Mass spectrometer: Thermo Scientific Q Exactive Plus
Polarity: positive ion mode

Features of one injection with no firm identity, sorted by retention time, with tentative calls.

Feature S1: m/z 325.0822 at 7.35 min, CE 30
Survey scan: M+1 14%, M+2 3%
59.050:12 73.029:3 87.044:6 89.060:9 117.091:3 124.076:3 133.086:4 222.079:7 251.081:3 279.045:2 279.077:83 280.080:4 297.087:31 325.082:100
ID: Precursor loses CO to 297.087, CH2O2 to 279.077. Ranked ion formulas (unconfirmed): C17H13N2O5+ (score 0.89, explains 81%). The first would be C17H12N2O5 as [M+H]+. If C17H13N2O5+: fragments: 297.087 C16H13N2O4+, 279.077 C16H11N2O3+, 251.081 C15H11N2O2+. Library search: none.

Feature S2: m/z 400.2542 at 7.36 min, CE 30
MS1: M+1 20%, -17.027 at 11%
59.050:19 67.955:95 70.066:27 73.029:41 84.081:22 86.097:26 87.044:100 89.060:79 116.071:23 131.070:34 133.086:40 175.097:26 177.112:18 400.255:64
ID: Tentative composition C17H38NO9+.
Fragment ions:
  59.050: C3H7O+
  73.029: C3H5O2+
  87.044: C4H7O2+
  89.060: C4H9O2+
  131.070: C6H11O3+
  133.086: C6H13O3+
  175.097: C8H15O4+
  177.112: C8H17O4+
  400.255: precursor

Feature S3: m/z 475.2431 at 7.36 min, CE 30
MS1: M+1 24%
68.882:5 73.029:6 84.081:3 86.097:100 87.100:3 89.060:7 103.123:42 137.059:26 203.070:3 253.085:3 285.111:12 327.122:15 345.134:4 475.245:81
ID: Low-mass fragments fit 103.123 C5H15N2+, 89.060 C4H9O2+, 86.097 C5H12N+, 73.029 C3H5O2+. Ranked ion formulas (unconfirmed): C25H35N2O7+ (score 0.42, explains 84%). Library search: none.
